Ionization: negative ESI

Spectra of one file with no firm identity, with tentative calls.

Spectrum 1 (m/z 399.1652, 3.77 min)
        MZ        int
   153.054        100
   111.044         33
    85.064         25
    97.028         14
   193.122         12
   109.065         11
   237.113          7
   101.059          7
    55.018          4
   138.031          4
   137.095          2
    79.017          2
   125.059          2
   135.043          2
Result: Ion C19H27O9-, likely [M-H]- of C19H28O9; structure open.

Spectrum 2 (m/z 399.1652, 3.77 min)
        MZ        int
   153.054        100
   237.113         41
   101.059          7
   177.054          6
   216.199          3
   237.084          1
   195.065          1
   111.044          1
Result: Ion C19H27O9-, likely [M-H]- of C19H28O9; structure open.

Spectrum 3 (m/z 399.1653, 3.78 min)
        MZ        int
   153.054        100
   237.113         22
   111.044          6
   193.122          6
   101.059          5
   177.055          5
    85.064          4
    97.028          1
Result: Ion C19H27O9-, likely [M-H]- of C19H28O9; structure open.

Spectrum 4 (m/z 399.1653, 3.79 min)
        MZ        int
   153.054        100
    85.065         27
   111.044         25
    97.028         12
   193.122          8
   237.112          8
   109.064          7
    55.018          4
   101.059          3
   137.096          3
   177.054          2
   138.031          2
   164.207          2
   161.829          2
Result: Ion C19H27O9-, likely [M-H]- of C19H28O9; structure open.

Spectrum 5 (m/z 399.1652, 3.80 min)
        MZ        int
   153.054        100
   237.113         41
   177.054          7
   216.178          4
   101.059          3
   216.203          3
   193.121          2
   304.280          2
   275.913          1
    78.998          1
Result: Ion C19H27O9-, likely [M-H]- of C19H28O9; structure open.

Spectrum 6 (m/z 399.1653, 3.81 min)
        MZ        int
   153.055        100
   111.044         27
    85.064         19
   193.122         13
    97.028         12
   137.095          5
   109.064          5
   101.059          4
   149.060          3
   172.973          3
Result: Ion C19H27O9-, likely [M-H]- of C19H28O9; structure open.

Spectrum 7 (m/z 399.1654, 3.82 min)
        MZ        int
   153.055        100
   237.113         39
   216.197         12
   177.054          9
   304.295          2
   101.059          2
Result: Ion C19H27O9-, likely [M-H]- of C19H28O9; structure open.

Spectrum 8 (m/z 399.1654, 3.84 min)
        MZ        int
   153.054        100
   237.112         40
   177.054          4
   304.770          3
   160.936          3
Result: Ion C19H27O9-, likely [M-H]- of C19H28O9; structure open.

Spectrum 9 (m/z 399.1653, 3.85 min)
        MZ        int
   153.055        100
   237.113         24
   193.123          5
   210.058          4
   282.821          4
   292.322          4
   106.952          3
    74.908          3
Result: Ion C19H27O9-, likely [M-H]- of C19H28O9; structure open.

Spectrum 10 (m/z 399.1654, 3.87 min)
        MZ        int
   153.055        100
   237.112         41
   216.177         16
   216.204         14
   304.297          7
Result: Ion formula C19H27O9-; adduct and structure open. A better scan would help confirm this.

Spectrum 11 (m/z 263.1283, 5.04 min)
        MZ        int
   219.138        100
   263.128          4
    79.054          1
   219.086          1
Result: Ion C15H19O4-, likely [M-H]- of C15H20O4; structure open.
Structure candidates for C15H20O4 [M-H]-, most likely first: Gamma-CEHC, Cc1c(O)cc2c(c1C)OC(C)(CCC(=O)O)CC2: 0.13; none of these: 0.87
Annotated peaks: 219.138 C14H19O2-; 263.128 C15H19O4- precursor

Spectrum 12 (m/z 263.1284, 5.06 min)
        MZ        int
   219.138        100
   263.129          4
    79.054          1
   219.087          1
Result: Ion C15H19O4-, likely [M-H]- of C15H20O4; structure open.
Structure candidates for C15H20O4 [M-H]-, most likely first: Gamma-CEHC, Cc1c(O)cc2c(c1C)OC(C)(CCC(=O)O)CC2: 0.13; none of these: 0.87
Annotated peaks: 219.138 C14H19O2-; 263.129 C15H19O4- precursor

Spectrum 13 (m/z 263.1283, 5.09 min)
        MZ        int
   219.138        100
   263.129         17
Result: Ion C15H19O4-, likely [M-H]- of C15H20O4; structure open. A better scan would help confirm this.
Annotated peaks: 219.138 C14H19O2-; 263.129 C15H19O4- precursor

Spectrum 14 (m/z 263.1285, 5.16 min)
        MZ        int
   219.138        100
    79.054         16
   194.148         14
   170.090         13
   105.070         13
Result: Best ion formula, uncertain: C15H19O4-.

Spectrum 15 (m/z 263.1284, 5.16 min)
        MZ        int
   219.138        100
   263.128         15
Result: Ion C15H19O4-, likely [M-H]- of C15H20O4; structure open. A better scan would help confirm this.
Structure candidates for C15H20O4 [M-H]-, most likely first: Gamma-CEHC, Cc1c(O)cc2c(c1C)OC(C)(CCC(=O)O)CC2: 0.11; none of these: 0.89
Annotated peaks: 219.138 C14H19O2-; 263.128 C15H19O4- precursor

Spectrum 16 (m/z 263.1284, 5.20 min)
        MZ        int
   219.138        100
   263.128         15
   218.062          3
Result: Ion C15H19O4-, likely [M-H]- of C15H20O4; structure open. A better scan would help confirm this.
Structure candidates for C15H20O4 [M-H]-, most likely first: Gamma-CEHC, Cc1c(O)cc2c(c1C)OC(C)(CCC(=O)O)CC2: 0.11; none of these: 0.89
Annotated peaks: 219.138 C14H19O2-; 263.128 C15H19O4- precursor

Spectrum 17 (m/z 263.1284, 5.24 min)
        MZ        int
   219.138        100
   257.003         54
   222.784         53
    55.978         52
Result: Best ion formula, uncertain: C15H19O4-. Some main peaks are unassigned, so the spectrum may be mixed.

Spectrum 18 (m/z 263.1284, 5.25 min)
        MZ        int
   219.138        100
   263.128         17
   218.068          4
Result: Ion C15H19O4-, likely [M-H]- of C15H20O4; structure open.

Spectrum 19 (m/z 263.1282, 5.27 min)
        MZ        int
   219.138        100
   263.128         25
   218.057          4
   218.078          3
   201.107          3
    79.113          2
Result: Ion C15H19O4-, likely [M-H]- of C15H20O4; structure open. A better scan would help confirm this.
Structure candidates for C15H20O4 [M-H]-, most likely first: Gamma-CEHC, Cc1c(O)cc2c(c1C)OC(C)(CCC(=O)O)CC2: 0.11; none of these: 0.89
Annotated peaks: 219.138 C14H19O2-; 263.128 C15H19O4- precursor

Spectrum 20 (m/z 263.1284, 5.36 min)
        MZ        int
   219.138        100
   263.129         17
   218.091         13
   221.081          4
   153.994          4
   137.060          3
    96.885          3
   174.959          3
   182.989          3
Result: Ion C15H19O4-, likely [M-H]- of C15H20O4; structure open.

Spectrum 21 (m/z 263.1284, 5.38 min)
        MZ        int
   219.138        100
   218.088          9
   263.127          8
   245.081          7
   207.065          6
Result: Ion C15H19O4-, likely [M-H]- of C15H20O4; structure open.

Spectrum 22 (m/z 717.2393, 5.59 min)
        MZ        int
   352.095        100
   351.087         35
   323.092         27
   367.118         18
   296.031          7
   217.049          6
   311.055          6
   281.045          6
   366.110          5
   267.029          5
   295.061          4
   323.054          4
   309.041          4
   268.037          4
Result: [M-H]- of C35H42O16; a weak lead is Sagittatoside C, COc1ccc(-c2oc3c(CC=C(C)C)c(O)cc(O)c3c(=O)c2OC2OC(C)C(O)C(OC(C)=O)C2OC2OC(CO)C(O)C(O)C2O)cc1 or something close to it. Class: Flavonoids.
Structure candidates for C35H42O16 [M-H]-, most likely first: Sagittatoside C, COc1ccc(-c2oc3c(CC=C(C)C)c(O)cc(O)c3c(=O)c2OC2OC(C)C(O)C(OC(C)=O)C2OC2OC(CO)C(O)C(O)C2O)cc1: 0.05; Epimedokoreanoside II, COc1ccc(-c2oc3c(CC=C(C)C)c(O)cc(O)c3c(=O)c2OC2OC(C)C(OC(C)=O)C(OC3OC(CO)C(O)C(O)C3O)C2O)cc1: 0.05; none of these: 0.90
Annotated peaks: 281.045 C16H9O5-; 295.061 C17H11O5-; 309.041 C17H9O6-; 323.092 C19H15O5-; 351.087 C20H15O6-; 352.095 C20H16O6-•; 367.118 C21H19O6-

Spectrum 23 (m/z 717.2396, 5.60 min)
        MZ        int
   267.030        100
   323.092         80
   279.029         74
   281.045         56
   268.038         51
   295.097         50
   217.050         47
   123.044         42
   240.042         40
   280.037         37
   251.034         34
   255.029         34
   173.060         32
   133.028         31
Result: Ion C35H41O16-, likely [M-H]- of C35H42O16; structure open.
Structure candidates for C35H42O16 [M-H]-, most likely first: Sagittatoside C, COc1ccc(-c2oc3c(CC=C(C)C)c(O)cc(O)c3c(=O)c2OC2OC(C)C(O)C(OC(C)=O)C2OC2OC(CO)C(O)C(O)C2O)cc1: 0.22; Epimedokoreanoside II, COc1ccc(-c2oc3c(CC=C(C)C)c(O)cc(O)c3c(=O)c2OC2OC(C)C(OC(C)=O)C(OC3OC(CO)C(O)C(O)C3O)C2O)cc1: 0.07; none of these: 0.71
Annotated peaks: 217.050 C12H9O4-; 268.038 C15H8O5-•; 281.045 C16H9O5-; 295.097 C18H15O4-; 323.092 C19H15O5-

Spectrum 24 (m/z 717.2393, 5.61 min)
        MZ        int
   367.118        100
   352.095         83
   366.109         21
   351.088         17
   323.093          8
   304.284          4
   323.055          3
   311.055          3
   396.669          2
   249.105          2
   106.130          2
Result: [M-H]- of C35H42O16; a weak lead is Sagittatoside C, COc1ccc(-c2oc3c(CC=C(C)C)c(O)cc(O)c3c(=O)c2OC2OC(C)C(O)C(OC(C)=O)C2OC2OC(CO)C(O)C(O)C2O)cc1 or something close to it. Class: Flavonoids.
Structure candidates for C35H42O16 [M-H]-, most likely first: Sagittatoside C, COc1ccc(-c2oc3c(CC=C(C)C)c(O)cc(O)c3c(=O)c2OC2OC(C)C(O)C(OC(C)=O)C2OC2OC(CO)C(O)C(O)C2O)cc1: 0.05; Epimedokoreanoside II, COc1ccc(-c2oc3c(CC=C(C)C)c(O)cc(O)c3c(=O)c2OC2OC(C)C(OC(C)=O)C(OC3OC(CO)C(O)C(O)C3O)C2O)cc1: 0.05; none of these: 0.90
Annotated peaks: 323.093 C19H15O5-; 351.088 C20H15O6-; 352.095 C20H16O6-•; 367.118 C21H19O6-

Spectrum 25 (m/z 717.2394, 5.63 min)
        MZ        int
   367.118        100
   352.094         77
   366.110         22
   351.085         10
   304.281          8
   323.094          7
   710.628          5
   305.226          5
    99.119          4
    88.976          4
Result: [M-H]- of C35H42O16; a weak lead is Sagittatoside C, COc1ccc(-c2oc3c(CC=C(C)C)c(O)cc(O)c3c(=O)c2OC2OC(C)C(O)C(OC(C)=O)C2OC2OC(CO)C(O)C(O)C2O)cc1 or something close to it. Class: Flavonoids.
Structure candidates for C35H42O16 [M-H]-, most likely first: Sagittatoside C, COc1ccc(-c2oc3c(CC=C(C)C)c(O)cc(O)c3c(=O)c2OC2OC(C)C(O)C(OC(C)=O)C2OC2OC(CO)C(O)C(O)C2O)cc1: 0.05; Epimedokoreanoside II, COc1ccc(-c2oc3c(CC=C(C)C)c(O)cc(O)c3c(=O)c2OC2OC(C)C(OC(C)=O)C(OC3OC(CO)C(O)C(O)C3O)C2O)cc1: 0.05; none of these: 0.90
Annotated peaks: 99.119 C7H15-; 366.110 C21H18O6-•; 367.118 C21H19O6-

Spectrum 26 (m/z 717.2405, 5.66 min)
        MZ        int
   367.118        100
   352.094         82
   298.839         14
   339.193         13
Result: Best ion formula, uncertain: C35H41O16-.

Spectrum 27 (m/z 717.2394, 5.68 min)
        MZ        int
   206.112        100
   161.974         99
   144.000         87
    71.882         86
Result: Ion formula C35H41O16-; adduct and structure open. A better scan would help confirm this. Some main peaks are unassigned, so the spectrum may be mixed.
